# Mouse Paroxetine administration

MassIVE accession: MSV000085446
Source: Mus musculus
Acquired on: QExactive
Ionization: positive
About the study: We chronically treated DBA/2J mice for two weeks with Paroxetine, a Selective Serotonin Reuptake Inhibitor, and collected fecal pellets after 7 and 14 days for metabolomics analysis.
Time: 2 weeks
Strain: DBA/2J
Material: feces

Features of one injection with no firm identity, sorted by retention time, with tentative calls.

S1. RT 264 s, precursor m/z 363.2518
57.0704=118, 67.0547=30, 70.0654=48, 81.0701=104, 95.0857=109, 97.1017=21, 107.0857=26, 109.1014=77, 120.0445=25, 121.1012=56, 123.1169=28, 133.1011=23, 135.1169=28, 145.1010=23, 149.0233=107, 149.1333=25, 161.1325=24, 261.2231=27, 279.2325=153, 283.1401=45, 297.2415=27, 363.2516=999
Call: Low-mass fragments fit 161.1325 C12H17+, 149.1333 C11H17+, 145.1010 C11H13+, 135.1169 C10H15+, 133.1011 C10H13+, 123.1169 C9H15+, 121.1012 C9H13+, 109.1014 C8H13+, 107.0857 C8H11+, 97.1017 C7H13+, 95.0857 C7H11+, 81.0701 C6H9+, 70.0654 C4H8N+, 67.0547 C5H7+, 57.0704 C4H9+.

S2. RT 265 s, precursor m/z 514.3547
67.0547=71 (C5H7+), 95.0855=140 (C7H11+), 107.0852=72 (C8H11+), 109.1012=66 (C8H13+), 119.0856=181 (C9H11+), 121.1012=133 (C9H13+), 133.1012=158 (C10H13+), 135.1168=54 (C10H15+), 145.1009=59 (C11H13+), 147.1174=156 (C11H15+), 159.1171=188 (C12H15+), 173.1329=142 (C13H17+), 175.1485=136 (C13H19+), 185.1332=58 (C14H17+), 187.1483=165 (C14H19+), 195.0993=70, 199.1469=56, 201.1633=65 (C15H21+), 229.1437=136 (C12H21O4+), 279.1688=133, 473.3276=54 (C29H45O5+ (C2H3N lost)), 514.3552=999 (precursor)
Call: Tentative composition C31H48NO5+. A better scan would help confirm this.

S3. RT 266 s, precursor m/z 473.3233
81.0702=171 (C6H9+), 95.0856=307 (C7H11+), 105.0701=136 (C8H9+), 107.0857=235 (C8H11+), 109.1013=189 (C8H13+), 119.0856=289 (C9H11+), 121.1012=191 (C9H13+), 133.1012=233 (C10H13+), 135.1169=143 (C10H15+), 140.0683=999, 145.1014=220 (C11H13+), 147.1171=180 (C11H15+), 159.1169=322 (C12H15+), 161.1327=379 (C12H17+), 173.1327=411 (C13H17+), 175.1480=221 (C13H19+), 185.1330=166 (C14H17+), 187.1485=237 (C14H19+), 189.1636=174 (C14H21+), 199.1479=131 (C15H19+), 201.1638=137 (C15H21+), 427.3198=130 (C28H43O3+ (CH2O2 lost))
Call: Tentative composition C29H45O5+.

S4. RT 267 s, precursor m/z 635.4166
95.0856=496 (C7H11+), 107.0855=214 (C8H11+), 109.1012=423 (C8H13+), 121.1013=283 (C9H13+), 133.1012=193 (C10H13+), 135.1171=254 (C10H15+), 141.0183=999 (C6H5O4+), 147.1169=185 (C11H15+), 149.1329=291 (C11H17+), 161.1326=263 (C12H17+), 163.1489=243 (C12H19+), 175.1478=251 (C13H19+), 177.1641=241 (C13H21+), 189.1637=284 (C14H21+), 201.1637=219 (C15H21+), 203.1795=474 (C15H23+), 215.1796=205 (C16H23+), 217.1954=201 (C16H25+), 219.1742=193 (C15H23O+), 229.1957=184 (C17H25+), 423.3622=516 (C30H47O+), 441.3745=177 (C30H49O2+ (C6H10O7 lost))
Call: C36H59O9+; most likely C36H58O9 as [M+H]+. No structure assigned.
Candidates for C36H58O9 [M+H]+, with the chance of each: soyasapogenol B 3-O-beta-glucuronide, CC1(C)CC(O)C2(C)CCC3(C)C(=CCC4C5(C)CCC(OC6OC(C(=O)O)C(O)C(O)C6O)C(C)(CO)C5CCC43C)C2C1, p=17%; something else, p=83%

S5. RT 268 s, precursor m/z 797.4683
85.0286=301 (C4H5O2+), 91.0391=187 (C3H7O3+), 95.0856=394 (C7H11+), 97.0285=182 (C5H5O2+), 107.0856=174 (C8H11+), 109.1013=393 (C8H13+), 121.1013=184 (C9H13+), 135.1169=215 (C10H15+), 141.0183=999 (C6H5O4+), 145.0497=202 (C6H9O4+), 149.1327=216 (C11H17+), 159.0290=197 (C6H7O5+), 161.1326=196 (C12H17+), 163.0603=227 (C6H11O5+), 163.1484=214 (C12H19+), 175.1484=184 (C13H19+), 177.1640=228 (C13H21+), 189.1638=230 (C14H21+), 203.1797=409 (C15H23+), 217.1955=210 (C16H25+), 423.3622=447 (C30H47O+), 441.3731=300 (C30H49O2+)
Call: Tentatively Soyasaponin III, CC1(C)CC(O)C2(C)CCC3(C)C(=CCC4C5(C)CCC(OC6OC(C(=O)O)C(O)C(O)C6OC6OC(CO)C(O)C(O)C6O)C(C)(CO)C5CCC43C)C2C1 or a related isomer (C42H68O14, [M+H]+).
Candidates for C42H68O14 [M+H]+, with the chance of each: Soyasaponin III, CC1(C)CC(O)C2(C)CCC3(C)C(=CCC4C5(C)CCC(OC6OC(C(=O)O)C(O)C(O)C6OC6OC(CO)C(O)C(O)C6O)C(C)(CO)C5CCC43C)C2C1, p=29%; something else, p=71%

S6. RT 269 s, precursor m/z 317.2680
55.0548=292 (C4H7+), 57.0704=271 (C4H9+), 67.0546=248 (C5H7+), 69.0703=781 (C5H9+), 81.0702=651 (C6H9+), 83.0858=849 (C6H11+), 95.0857=635 (C7H11+), 97.1014=999 (C7H13+), 107.0855=251 (C8H11+), 109.1013=394 (C8H13+), 111.1170=431 (C8H15+), 121.1014=368 (C9H13+ (C9H24O4 lost)), 123.1170=249 (C9H15+ (C9H22O4 lost)), 133.1013=276 (C10H13+ (C8H24O4 lost)), 135.1166=266 (C10H15+ (C8H22O4 lost)), 147.1168=245 (C11H15+ (C7H22O4 lost)), 149.0598=341, 149.1327=346 (C11H17+ (C7H20O4 lost)), 150.0632=349, 161.1328=279 (C12H17+ (C6H20O4 lost)), 245.2265=335 (C18H29+ (H8O4 lost)), 263.2368=425 (C18H31O+ (3 H2O lost))
Call: Likely 9,10-Dihydroxystearic acid, CCCCCCCCC(O)C(O)CCCCCCCC(=O)O or a close isomer (C18H36O4, [M+H]+).

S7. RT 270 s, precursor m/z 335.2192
69.0702=111 (C5H9+), 81.0704=57 (C6H9+), 83.0855=57 (C6H11+), 95.0856=91 (C7H11+), 97.1012=39 (C7H13+), 105.0700=30 (C8H9+), 107.0857=28 (C8H11+), 109.1015=41 (C8H13+), 111.1174=28 (C8H15+), 121.1010=41 (C9H13+), 125.1322=30 (C9H17+), 133.1013=32 (C10H13+), 150.0626=27, 151.1122=34 (C10H15O+ (C8H17NaO3 lost)), 169.1006=25 (C13H13+ (C5H19NaO4 lost)), 183.1174=29 (C14H15+ (C4H17NaO4 lost)), 263.2361=35, 271.2078=25, 280.2348=27, 281.2458=25, 317.2093=48 (C18H30NaO3+ (H2O lost)), 335.2190=999 (precursor)
Call: Tentative composition C18H32NaO4+.

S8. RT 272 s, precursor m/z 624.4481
73.0286=286 (C3H5O2+), 95.0857=600 (C7H11+), 107.0857=335 (C8H11+), 109.1012=417 (C8H13+), 121.1014=353 (C9H13+), 133.1012=477 (C10H13+), 147.1168=380 (C11H15+), 149.1326=527 (C11H17+), 159.1169=325 (C12H15+), 161.1328=375 (C12H17+), 175.1482=550 (C13H19+), 177.1639=569 (C13H21+), 187.1489=316 (C14H19+), 189.1642=470 (C14H21+), 201.1638=380 (C15H21+), 207.1745=593 (C14H23O+), 215.1801=457 (C16H23+), 271.2063=344 (C19H27O+), 421.3470=700, 439.3571=999, 440.3616=321, 457.3687=415 (C30H49O3+ (C5H13NO5 lost))
Call: C35H62NO8+; most likely C35H58O8 as [M+NH4]+. No structure assigned. Class: Prenol lipids.
Candidates for C35H58O8 [M+NH4]+, with the chance of each: CC1(C)CC2C3=CCC4C5(C)CCC(O)C(C)(CO)C5CCC4(C)C3(C)CCC2(C)C(OC2OCC(O)C(O)C2O)C1O, p=13%; CC1(C)CC2C3=CCC4C5(C)CCC(O)C(C)(CO)C5CCC4(C)C3(C)CCC2(C)C(O)C1OC1OCC(O)C(O)C1O, p=5%; something else, p=82%

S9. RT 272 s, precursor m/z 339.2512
56.9653=43, 69.0703=124 (C5H9+), 81.0701=132 (C6H9+), 83.0858=43 (C6H11+), 93.0700=47 (C7H9+), 95.0857=125 (C7H11+), 107.0856=53 (C8H11+), 109.1013=64 (C8H13+), 111.0800=38 (C7H11O+), 119.0861=43 (C9H11+), 121.1009=62 (C9H13+), 133.1011=40 (C10H13+), 135.1166=42 (C10H15+), 163.1120=38 (C11H15O+ (C7H21NaO3 lost)), 173.0594=40, 255.0655=54, 256.1407=63, 265.1454=55, 304.6783=46, 307.1801=59, 321.2571=46, 339.2505=999 (precursor)
Call: Likely 9,10-Dihydroxystearic acid, CCCCCCCCC(O)C(O)CCCCCCCC(=O)O or a close isomer (C18H36O4, [M+Na]+). Class: Fatty Acyls. This ion alone may not settle the call.

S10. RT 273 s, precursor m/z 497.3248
59.0499=63 (C3H7O+), 79.0550=44 (C6H7+), 81.0702=102 (C6H9+), 93.0698=50 (C7H9+), 95.0853=100 (C7H11+), 97.0288=53 (C5H5O2+), 107.0856=52 (C8H11+), 109.1012=73 (C8H13+), 133.1010=57 (C10H13+), 149.0962=57 (C10H13O+), 175.1479=69 (C13H19+), 355.2627=83, 435.2450=57, 446.9919=50, 497.3254=999 (precursor)
Call: C29H46NaO5+; most likely C29H46O5 as [M+Na]+. No structure assigned. A better scan would help confirm this.

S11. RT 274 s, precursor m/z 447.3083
85.0651=60 (C5H9O+), 95.0857=27, 107.0856=25, 113.0597=23, 119.0856=18, 121.1013=52 (C9H13+), 133.1015=21, 143.0855=17, 143.1068=25, 149.0236=22, 157.1014=49 (C12H13+), 195.1167=46 (C15H15+), 209.1324=20, 251.1795=328, 252.1832=47, 269.1900=999 (C19H25O+ (C8H18O4 lost)), 270.1935=285, 287.2005=18, 371.2581=24, 411.2890=20, 429.3002=134 (C27H41O4+ (H2O lost)), 430.3046=51
Call: C27H43O5+; most likely C27H42O5 as [M+H]+. No structure assigned. Class: Steroids and steroid derivatives.

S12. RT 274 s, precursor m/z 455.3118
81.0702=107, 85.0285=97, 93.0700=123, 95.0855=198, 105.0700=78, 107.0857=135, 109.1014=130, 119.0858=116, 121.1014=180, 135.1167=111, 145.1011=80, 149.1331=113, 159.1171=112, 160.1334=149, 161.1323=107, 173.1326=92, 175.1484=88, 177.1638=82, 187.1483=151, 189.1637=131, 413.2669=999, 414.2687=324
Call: Precursor loses C3H6 to 413.2669. Low-mass fragments fit 173.1326 C13H17+, 161.1323 C12H17+, 159.1171 C12H15+, 149.1331 C11H17+, 145.1011 C11H13+, 135.1167 C10H15+, 121.1014 C9H13+, 119.0858 C9H11+, 109.1014 C8H13+, 107.0857 C8H11+, 105.0700 C8H9+, 95.0855 C7H11+, 93.0700 C7H9+, 85.0285 C4H5O2+, 81.0702 C6H9+.

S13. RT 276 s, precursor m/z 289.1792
81.0701=103 (C6H9+), 90.9767=179, 95.0858=107 (C7H11+ (C11H14O3 lost)), 107.0856=69 (C8H11+ (C10H14O3 lost)), 109.1014=200 (C8H13+ (C10H12O3 lost)), 123.1167=66 (C9H15+ (C9H10O3 lost)), 135.0808=172 (C9H11O+ (C9H14O2 lost)), 139.1119=110 (C9H15O+ (C9H10O2 lost)), 151.0756=999 (C9H11O2+ (C9H14O lost)), 151.1107=86, 152.0791=109, 163.0755=810 (C10H11O2+ (C8H14O lost)), 164.0795=90, 175.0754=68 (C11H11O2+ (C7H14O lost)), 177.0912=187 (C11H13O2+ (C7H12O lost)), 189.0912=199 (C12H13O2+ (C6H12O lost)), 191.1068=795 (C12H15O2+ (C6H10O lost)), 192.1099=102, 203.1073=57 (C13H15O2+ (C5H10O lost)), 215.1069=55 (C14H15O2+ (C4H10O lost)), 271.1693=123 (C18H23O2+ (H2O lost)), 289.1810=159 (precursor)
Call: C18H25O3+; most likely C18H24O3 as [M+H]+. No structure assigned.

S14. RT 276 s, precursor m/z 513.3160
58.8922=14, 67.0544=13 (C5H7+), 69.0704=13 (C5H9+), 81.0700=25 (C6H9+), 95.0854=31 (C7H11+), 99.0807=16 (C6H11O+), 105.0698=18 (C8H9+), 107.0857=15 (C8H11+), 109.1011=26 (C8H13+), 119.0855=22 (C9H11+), 135.1174=20 (C10H15+), 147.1163=16 (C11H15+), 149.0966=30 (C10H13O+), 177.1638=28 (C13H21+), 185.1318=21 (C14H17+), 187.1482=29 (C14H19+), 209.1156=20 (C10H18NaO3+), 327.1931=112 (C19H28NaO3+ (C10H18O3 lost)), 428.2426=20, 469.0723=17, 495.3046=26, 513.3176=999 (precursor)
Call: C29H46NaO6+; most likely C29H46O6 as [M+Na]+. No structure assigned. A better scan would help confirm this.
Candidates for C29H46O6 [M+Na]+, with the chance of each: C=C(C)C(CC(O)C(C)(O)C1CCC2C3=CC(=O)C4CC(O)C(O)CC4(C)C3CCC21C)C(C)O, p=12%; something else, p=88%

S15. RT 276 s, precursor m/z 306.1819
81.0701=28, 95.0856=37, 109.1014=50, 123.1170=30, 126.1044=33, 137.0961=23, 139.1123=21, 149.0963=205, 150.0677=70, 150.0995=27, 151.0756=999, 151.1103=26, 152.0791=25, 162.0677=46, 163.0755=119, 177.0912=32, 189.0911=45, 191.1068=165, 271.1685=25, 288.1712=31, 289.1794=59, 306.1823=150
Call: Candidate ion formulas, none certain: C16H24N3O3+ 0.81. If right, neutral C16H23N3O3, [M+H]+. If C16H24N3O3+: main product ions: 191.1068 C12H15O2+, 189.0911 C12H13O2+, 163.0755 C10H11O2+, 151.0756 C9H11O2+, 149.0963 C10H13O+, 109.1014 C8H13+.

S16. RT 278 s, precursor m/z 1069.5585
71.0495=258 (C4H7O+), 85.0286=834 (C4H5O2+), 95.0856=356 (C7H11+), 101.0234=204 (C4H5O3+), 109.1013=270 (C8H13+), 121.1014=158 (C9H13+), 127.0391=667 (C6H7O3+), 129.0547=250 (C6H9O3+), 135.1171=165 (C10H15+), 141.0183=391 (C6H5O4+), 145.0497=999 (C6H9O4+), 147.1170=158 (C11H15+), 149.1328=186 (C11H17+), 161.1327=209 (C12H17+), 177.1640=233 (C13H21+), 189.1639=193 (C14H21+), 201.1639=341 (C15H21+), 203.1798=309 (C15H23+), 217.1953=289 (C16H25+), 405.3522=265 (C30H45+), 423.3625=978 (C30H47O+), 424.3654=243
Call: Likely Soyasaponin bg, CC1=C(O)C(=O)CC(OC2CC(C)(C)CC3C4=CCC5C6(C)CCC(OC7OC(C(=O)O)C(O)C(O)C7OC7OC(CO)C(O)C(O)C7OC7OC(C)C(O)C(O)C7O)C(C)(CO)C6CCC5(C)C4(C)CCC23C)O1 or a close isomer (C54H84O21, [M+H]+).
Candidates, with the chance of each: Soyasaponin bg, CC1=C(O)C(=O)CC(OC2CC(C)(C)CC3C4=CCC5C6(C)CCC(OC7OC(C(=O)O)C(O)C(O)C7OC7OC(CO)C(O)C(O)C7OC7OC(C)C(O)C(O)C7O)C(C)(CO)C6CCC5(C)C4(C)CCC23C)O1 as [M+H]+, p=21%; Primulic acid, CC1OC(OC2C(OC3CCC4(C)C(CCC5(C)C4CC=C4C6CC(C)(C)CCC6(CO)C(O)CC45C)C3(C)C)OC(C(=O)O)C(OC3OC(COC4OC(CO)C(O)C(O)C4O)C(O)C(O)C3O)C2O)C(O)C(O)C1O as [M+H-2H2O]+, p=3%; something else, p=76%

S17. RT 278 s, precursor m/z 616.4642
57.0341=73 (C3H5O+), 59.0497=999 (C3H7O+), 60.0530=29, 99.0807=16, 101.0964=14, 115.0754=40 (C6H11O2+), 117.0911=362 (C6H13O2+), 118.0942=22, 140.0684=12, 175.1331=135 (C9H19O3+), 176.1363=11, 233.1752=42 (C12H25O4+), 291.2173=10, 447.3470=29, 448.3517=13
Call: [M+NH4]+ of C30H62O11, probably PPG (10), CC(O)COC(C)COC(C)COC(C)COC(C)COC(C)COC(C)COC(C)COC(C)COC(C)CO. Class: Organooxygen compounds.
Candidates for C30H62O11 [M+NH4]+, with the chance of each: PPG (10), CC(O)COC(C)COC(C)COC(C)COC(C)COC(C)COC(C)COC(C)COC(C)COC(C)CO, p=81%; CC(O)COC(C)COC(C)COC(C)COC(C)COCC(C)OCC(C)OCC(C)OCC(C)OCC(C)O, p=6%; something else, p=13%

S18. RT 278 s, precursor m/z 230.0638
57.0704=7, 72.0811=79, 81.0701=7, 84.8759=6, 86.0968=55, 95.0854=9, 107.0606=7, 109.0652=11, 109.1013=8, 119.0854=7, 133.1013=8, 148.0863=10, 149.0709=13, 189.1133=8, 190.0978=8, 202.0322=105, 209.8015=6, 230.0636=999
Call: Tentative composition C13H12NOS+. The call may need more than this one scan.

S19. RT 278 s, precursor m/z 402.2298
59.0609=162, 67.0547=176 (C5H7+), 69.0702=88 (C5H9+), 79.0544=100 (C6H7+), 81.0701=273 (C6H9+), 83.0857=81 (C6H11+), 93.0700=168 (C7H9+), 95.0857=200 (C7H11+), 107.0855=140 (C8H11+), 109.1014=98 (C8H13+), 119.0857=113 (C9H11+), 121.1014=333 (C9H13+), 126.0220=575 (C2H8NO3S+), 133.1013=96 (C10H13+), 135.1169=231 (C10H15+), 147.1168=82 (C11H15+), 149.1326=124 (C11H17+), 159.1171=90 (C12H15+), 259.2059=98 (C18H27O+ (C2H9NO4S lost)), 277.2160=999 (C18H29O2+ (C2H7NO3S lost)), 278.2199=220, 402.2302=117 (precursor)
Call: A weak lead: FA 18:3;O amide of taurine, C20H35NO5S, [M+H]+.

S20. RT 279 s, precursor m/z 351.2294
67.0547=455 (C5H7+), 69.0704=164 (C5H9+), 81.0701=954 (C6H9+), 83.0858=196 (C6H11+), 93.0701=137 (C7H9+), 95.0856=999 (C7H11+), 97.1014=206 (C7H13+), 107.0856=172 (C8H11+), 109.1013=644 (C8H13+), 119.0859=123 (C9H11+), 121.1012=329 (C9H13+), 123.1169=412 (C9H15+), 133.1016=138 (C10H13+), 135.1170=209 (C10H15+), 137.1328=209 (C10H17+), 147.1170=235 (C11H15+), 161.1328=253 (C12H17+ (C12H14O2 lost)), 165.1276=175 (C11H17O+ (C13H14O lost)), 179.1433=180 (C12H19O+ (C12H12O lost)), 243.2107=199 (C18H27+ (C6H4O2 lost)), 261.2213=293, 279.2320=458
Call: Tentative composition C24H31O2+. Possibly formed in the source.

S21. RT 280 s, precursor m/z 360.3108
67.0547=350 (C5H7+), 69.0703=109 (C5H9+), 81.0701=890 (C6H9+), 83.0859=232 (C6H11+), 93.0701=103 (C7H9+), 95.0856=678 (C7H11+), 105.0336=105 (C7H5O+), 107.0857=125 (C8H11+), 109.1014=561 (C8H13+), 119.0856=117 (C9H11+), 123.1168=531 (C9H15+), 135.1172=222 (C10H15+), 137.1325=237 (C10H17+), 155.1068=238 (C9H15O2+), 161.1329=210 (C12H17+ (C8H25NO4 lost)), 163.0757=322, 173.1175=217 (C9H17O3+ (C11H25NO lost)), 179.1422=100 (C12H19O+ (C8H23NO3 lost)), 261.2215=282 (C18H29O+ (C2H13NO3 lost)), 279.2319=999 (C18H31O2+ (C2H11NO2 lost)), 280.2348=305, 297.2421=365 (C18H33O3+ (C2H9NO lost))
Call: C20H42NO4+; most likely C20H38O4 as [M+NH4]+. No structure assigned.

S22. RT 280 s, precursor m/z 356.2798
60.0449=248 (C2H6NO+), 67.0546=85 (C5H7+), 69.0703=41 (C5H9+), 81.0701=194 (C6H9+), 83.0857=40 (C6H11+), 93.0700=38 (C7H9+), 95.0856=205 (C7H11+), 107.0856=57 (C8H11+), 109.1013=133 (C8H13+), 119.0856=42 (C9H11+), 121.1013=77 (C9H13+), 123.1168=57 (C9H15+), 133.1012=55 (C10H13+), 135.1169=76 (C10H15+), 147.1170=67 (C11H15+), 149.1327=51 (C11H17+), 158.1541=43 (C9H20NO+ (C11H18O3 lost)), 161.1326=59 (C12H17+ (C8H21NO4 lost)), 261.1849=37 (C17H25O2+ (C3H13NO2 lost)), 296.2580=67 (C18H34NO2+ (C2H4O2 lost)), 314.2684=122 (C18H36NO3+ (C2H2O lost)), 356.2800=999 (precursor)
Call: C20H38NO4+; most likely C20H37NO4 as [M+H]+. No structure assigned.
